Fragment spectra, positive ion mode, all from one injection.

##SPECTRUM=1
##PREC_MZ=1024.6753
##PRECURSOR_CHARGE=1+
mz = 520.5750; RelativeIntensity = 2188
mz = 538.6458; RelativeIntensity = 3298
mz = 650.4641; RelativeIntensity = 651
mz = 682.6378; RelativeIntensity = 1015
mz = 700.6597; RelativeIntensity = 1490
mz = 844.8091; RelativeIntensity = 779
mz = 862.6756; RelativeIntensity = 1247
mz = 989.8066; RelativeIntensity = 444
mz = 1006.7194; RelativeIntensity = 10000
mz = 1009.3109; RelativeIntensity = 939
Ion formula probably C52H98NO18+. A better scan would help confirm this. Much of the strong signal is not assigned to this ion. It comes off at 36.0 min.

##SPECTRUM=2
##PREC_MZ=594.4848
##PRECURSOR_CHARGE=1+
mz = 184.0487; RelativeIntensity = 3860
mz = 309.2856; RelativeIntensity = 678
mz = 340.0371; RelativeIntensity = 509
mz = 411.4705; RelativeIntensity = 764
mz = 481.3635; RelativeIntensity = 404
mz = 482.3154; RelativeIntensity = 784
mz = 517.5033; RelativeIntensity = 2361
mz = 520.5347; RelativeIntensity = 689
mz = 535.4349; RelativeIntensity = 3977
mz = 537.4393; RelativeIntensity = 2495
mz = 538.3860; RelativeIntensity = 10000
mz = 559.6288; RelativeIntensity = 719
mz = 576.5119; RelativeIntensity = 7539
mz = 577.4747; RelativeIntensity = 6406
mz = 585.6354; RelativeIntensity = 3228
Ion formula C32H69NO6P+; adduct and structure open. A better scan would help confirm this. Much of the strong signal is not assigned to this ion. It comes off at 36.1 min.

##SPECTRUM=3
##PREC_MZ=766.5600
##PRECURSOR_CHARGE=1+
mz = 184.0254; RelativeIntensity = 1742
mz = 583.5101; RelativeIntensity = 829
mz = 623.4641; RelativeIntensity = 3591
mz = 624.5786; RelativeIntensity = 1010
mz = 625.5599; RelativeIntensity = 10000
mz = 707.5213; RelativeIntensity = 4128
Ion formula probably C40H81NO10P+. A better scan would help confirm this. It comes off at 36.2 min.

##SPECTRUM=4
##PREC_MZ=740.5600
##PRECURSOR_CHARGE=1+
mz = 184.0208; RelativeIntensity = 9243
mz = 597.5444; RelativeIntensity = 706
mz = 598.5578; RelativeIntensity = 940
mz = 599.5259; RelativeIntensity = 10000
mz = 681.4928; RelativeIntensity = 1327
Ion formula probably C42H79NO7P+. A better scan would help confirm this. Much of the strong signal is not assigned to this ion. It comes off at 36.3 min.

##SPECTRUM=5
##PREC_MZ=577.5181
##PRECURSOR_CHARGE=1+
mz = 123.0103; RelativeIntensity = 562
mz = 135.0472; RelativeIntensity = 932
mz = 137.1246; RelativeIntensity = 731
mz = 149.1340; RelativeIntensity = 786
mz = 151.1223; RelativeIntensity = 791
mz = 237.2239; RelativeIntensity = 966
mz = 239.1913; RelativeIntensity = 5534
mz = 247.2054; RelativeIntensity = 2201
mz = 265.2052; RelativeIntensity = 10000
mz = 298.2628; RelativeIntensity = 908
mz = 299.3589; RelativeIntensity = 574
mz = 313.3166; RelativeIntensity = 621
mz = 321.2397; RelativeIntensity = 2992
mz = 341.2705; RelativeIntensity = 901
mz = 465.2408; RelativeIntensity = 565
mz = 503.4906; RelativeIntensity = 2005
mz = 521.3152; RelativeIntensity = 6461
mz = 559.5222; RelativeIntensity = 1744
Ion formula probably C37H69O4+. Much of the strong signal is not assigned to this ion. It comes off at 36.3 min.

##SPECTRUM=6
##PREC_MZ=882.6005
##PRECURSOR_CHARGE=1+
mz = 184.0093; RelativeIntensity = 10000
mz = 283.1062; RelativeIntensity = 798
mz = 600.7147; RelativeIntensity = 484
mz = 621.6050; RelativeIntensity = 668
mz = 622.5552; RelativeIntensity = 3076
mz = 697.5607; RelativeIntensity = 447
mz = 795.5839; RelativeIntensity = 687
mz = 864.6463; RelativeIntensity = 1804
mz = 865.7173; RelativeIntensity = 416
Ion formula probably C45H89NO13P+. Another ion of the same compound would help confirm this. It comes off at 36.4 min.

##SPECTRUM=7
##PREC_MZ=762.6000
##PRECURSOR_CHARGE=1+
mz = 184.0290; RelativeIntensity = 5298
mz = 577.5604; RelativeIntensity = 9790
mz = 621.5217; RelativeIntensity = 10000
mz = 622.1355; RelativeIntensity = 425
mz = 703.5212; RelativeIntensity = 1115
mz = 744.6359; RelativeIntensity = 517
Ion formula probably C42H85NO8P+. A better scan would help confirm this. It comes off at 36.5 min.

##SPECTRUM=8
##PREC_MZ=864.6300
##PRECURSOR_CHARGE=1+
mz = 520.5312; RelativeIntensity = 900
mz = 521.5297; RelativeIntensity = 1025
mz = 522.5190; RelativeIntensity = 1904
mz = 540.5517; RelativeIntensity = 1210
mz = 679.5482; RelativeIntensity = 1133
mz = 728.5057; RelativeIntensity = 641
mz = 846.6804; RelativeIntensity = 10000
Ion formula probably C46H88NO13+. What was isolated is the M+2 isotope of that ion. It comes off at 36.5 min.

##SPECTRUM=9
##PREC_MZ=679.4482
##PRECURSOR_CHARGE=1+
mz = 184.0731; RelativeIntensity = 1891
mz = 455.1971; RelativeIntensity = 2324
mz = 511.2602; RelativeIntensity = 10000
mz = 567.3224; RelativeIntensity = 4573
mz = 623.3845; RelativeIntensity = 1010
C42H64O5P+; most likely C42H63O5P as [M+H]+. No structure assigned. Likely class: Organic phosphoric acids and derivatives. It comes off at 37.1 min.

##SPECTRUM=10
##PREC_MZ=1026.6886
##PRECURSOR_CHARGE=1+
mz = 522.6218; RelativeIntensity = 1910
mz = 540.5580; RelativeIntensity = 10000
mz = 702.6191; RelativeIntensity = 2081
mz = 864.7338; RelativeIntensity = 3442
Ion formula probably C52H100NO18+. A better scan would help confirm this. Much of the strong signal is not assigned to this ion. It comes off at 37.2 min.

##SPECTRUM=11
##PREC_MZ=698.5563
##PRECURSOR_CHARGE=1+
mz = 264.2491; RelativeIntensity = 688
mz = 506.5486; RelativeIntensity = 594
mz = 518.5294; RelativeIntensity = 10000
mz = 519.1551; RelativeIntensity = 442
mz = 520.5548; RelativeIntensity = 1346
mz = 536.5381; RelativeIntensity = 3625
Ion formula probably C40H76NO8+. It comes off at 37.3 min.

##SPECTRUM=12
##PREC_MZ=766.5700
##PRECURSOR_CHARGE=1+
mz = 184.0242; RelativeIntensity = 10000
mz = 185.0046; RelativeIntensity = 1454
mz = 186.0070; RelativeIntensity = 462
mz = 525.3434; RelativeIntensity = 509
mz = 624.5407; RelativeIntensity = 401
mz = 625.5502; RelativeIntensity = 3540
Ion formula probably C44H81NO7P+. A better scan would help confirm this. It comes off at 37.4 min.

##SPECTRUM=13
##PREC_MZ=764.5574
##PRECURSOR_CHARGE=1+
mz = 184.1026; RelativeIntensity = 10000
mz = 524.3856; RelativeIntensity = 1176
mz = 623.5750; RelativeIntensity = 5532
Ion formula probably C44H79NO7P+. It comes off at 37.7 min.

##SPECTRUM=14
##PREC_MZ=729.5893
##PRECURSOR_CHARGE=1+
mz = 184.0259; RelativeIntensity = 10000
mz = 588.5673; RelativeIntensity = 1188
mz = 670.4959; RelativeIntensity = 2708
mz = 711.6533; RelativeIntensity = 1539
Ion formula probably C41H82N2O6P+. It comes off at 37.8 min.

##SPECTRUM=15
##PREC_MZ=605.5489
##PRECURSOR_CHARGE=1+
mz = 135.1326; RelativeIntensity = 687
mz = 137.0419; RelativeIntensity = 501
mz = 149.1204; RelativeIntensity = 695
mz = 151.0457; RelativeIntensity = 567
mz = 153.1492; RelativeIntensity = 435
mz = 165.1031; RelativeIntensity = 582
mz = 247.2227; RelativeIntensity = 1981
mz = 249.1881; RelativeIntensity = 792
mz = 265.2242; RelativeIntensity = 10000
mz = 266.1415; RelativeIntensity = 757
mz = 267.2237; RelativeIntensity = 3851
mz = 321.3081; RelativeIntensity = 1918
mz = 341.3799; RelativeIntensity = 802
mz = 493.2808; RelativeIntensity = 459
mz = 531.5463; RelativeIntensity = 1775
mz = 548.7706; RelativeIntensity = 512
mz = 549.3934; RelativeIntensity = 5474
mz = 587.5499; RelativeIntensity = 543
Ion formula C39H73O4+; adduct and structure open. A better scan would help confirm this. Much of the strong signal is not assigned to this ion. It comes off at 38.0 min.

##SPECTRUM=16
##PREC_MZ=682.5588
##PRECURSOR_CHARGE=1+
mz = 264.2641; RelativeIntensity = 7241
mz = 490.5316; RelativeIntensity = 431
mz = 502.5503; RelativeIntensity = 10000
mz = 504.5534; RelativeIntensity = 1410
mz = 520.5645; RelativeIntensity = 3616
Ion formula probably C40H76NO7+. A better scan would help confirm this. It comes off at 38.4 min.

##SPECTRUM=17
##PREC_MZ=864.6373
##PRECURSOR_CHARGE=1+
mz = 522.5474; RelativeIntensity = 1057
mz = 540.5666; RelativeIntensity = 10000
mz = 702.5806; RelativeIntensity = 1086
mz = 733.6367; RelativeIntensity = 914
Ion formula C46H90NO13+; adduct and structure open. A better scan would help confirm this. It comes off at 38.4 min.

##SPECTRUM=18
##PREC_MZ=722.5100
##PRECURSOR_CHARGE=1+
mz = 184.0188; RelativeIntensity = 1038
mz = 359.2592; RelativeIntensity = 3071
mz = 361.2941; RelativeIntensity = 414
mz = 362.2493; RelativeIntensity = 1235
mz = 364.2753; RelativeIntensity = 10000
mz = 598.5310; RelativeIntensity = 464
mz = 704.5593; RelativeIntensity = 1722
Ion formula probably C41H73NO7P+. It comes off at 38.7 min.

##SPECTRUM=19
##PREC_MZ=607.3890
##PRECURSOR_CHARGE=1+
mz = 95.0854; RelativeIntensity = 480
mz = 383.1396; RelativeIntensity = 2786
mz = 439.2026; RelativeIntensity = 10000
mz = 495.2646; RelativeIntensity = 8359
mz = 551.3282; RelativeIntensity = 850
C38H56O4P+; most likely C38H55O4P as [M+H]+. No structure assigned. Likely class: Organic phosphoric acids and derivatives. It comes off at 38.7 min.
Candidates for C38H55O4P [M+H]+, with the chance of each: 0.16 CC(C)(C)c1ccc(OP(=O)(Oc2ccc(C(C)(C)C)cc2C(C)(C)C)Oc2ccc(C(C)(C)C)cc2C(C)(C)C)cc1 (in silico); 0.04 (2-tert-butylphenyl) bis(2,4-ditert-butylphenyl) phosphate, CC(C)(C)c1ccc(OP(=O)(Oc2ccccc2C(C)(C)C)Oc2ccc(C(C)(C)C)cc2C(C)(C)C)c(C(C)(C)C)c1; 0.80 other

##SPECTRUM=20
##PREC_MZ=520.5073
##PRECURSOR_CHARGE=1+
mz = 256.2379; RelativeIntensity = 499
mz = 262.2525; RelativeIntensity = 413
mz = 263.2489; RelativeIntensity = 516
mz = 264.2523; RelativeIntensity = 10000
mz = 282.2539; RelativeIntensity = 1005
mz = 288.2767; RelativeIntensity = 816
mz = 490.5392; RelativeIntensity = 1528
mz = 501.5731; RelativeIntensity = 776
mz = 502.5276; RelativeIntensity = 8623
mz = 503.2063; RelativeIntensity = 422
Ion formula C34H66NO2+; adduct and structure open. A better scan would help confirm this. Much of the strong signal is not assigned to this ion. It comes off at 38.8 min.

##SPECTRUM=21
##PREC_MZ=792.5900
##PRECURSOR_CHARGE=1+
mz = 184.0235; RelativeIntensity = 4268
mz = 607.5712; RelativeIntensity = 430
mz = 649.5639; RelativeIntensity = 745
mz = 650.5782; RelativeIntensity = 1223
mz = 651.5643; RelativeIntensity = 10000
Ion formula probably C46H83NO7P+. A better scan would help confirm this. It comes off at 38.9 min.

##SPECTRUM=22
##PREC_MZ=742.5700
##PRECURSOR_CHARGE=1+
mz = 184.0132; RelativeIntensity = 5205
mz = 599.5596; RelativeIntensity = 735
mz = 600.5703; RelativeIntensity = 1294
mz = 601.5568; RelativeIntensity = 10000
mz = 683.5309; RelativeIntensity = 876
Ion formula probably C42H81NO7P+. It comes off at 39.3 min.

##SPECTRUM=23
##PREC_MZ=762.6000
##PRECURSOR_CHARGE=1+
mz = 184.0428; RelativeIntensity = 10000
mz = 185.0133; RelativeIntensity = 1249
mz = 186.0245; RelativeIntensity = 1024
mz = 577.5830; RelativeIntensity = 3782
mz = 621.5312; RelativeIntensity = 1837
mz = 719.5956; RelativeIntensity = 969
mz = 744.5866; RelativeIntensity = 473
Ion formula probably C42H85NO8P+. It comes off at 39.3 min.

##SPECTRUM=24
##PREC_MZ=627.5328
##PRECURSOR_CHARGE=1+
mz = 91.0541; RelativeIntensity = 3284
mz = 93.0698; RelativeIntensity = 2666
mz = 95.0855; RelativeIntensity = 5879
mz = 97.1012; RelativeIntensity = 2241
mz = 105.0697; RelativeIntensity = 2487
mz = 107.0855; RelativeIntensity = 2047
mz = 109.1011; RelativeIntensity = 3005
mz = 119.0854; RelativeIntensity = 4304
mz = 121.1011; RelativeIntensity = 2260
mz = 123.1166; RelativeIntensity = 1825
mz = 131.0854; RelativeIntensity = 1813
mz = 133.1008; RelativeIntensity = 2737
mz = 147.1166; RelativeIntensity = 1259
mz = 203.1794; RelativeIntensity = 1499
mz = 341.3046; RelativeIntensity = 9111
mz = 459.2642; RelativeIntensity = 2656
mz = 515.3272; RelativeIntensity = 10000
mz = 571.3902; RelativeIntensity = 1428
Ion formula C41H71O4+; adduct and structure open. Likely class: Glycerolipids. It comes off at 39.5 min.

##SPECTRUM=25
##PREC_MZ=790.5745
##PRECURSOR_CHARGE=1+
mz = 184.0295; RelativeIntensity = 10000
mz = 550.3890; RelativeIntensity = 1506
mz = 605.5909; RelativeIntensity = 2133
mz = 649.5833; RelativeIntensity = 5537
Ion formula probably C46H81NO7P+. A better scan would help confirm this. It comes off at 39.7 min.

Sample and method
Source: Homo sapiens
Instrument: LTQ Orbitrap Velos
Preparation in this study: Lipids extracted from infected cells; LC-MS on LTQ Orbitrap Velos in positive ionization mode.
Run details: strain: 2B4; method: lipidomics, positive ionization, LTQ Orbitrap Velos; dose: MOI 5; material: cells; time: 72 h post-infection; treatment: icSARS-CoV infection
Project: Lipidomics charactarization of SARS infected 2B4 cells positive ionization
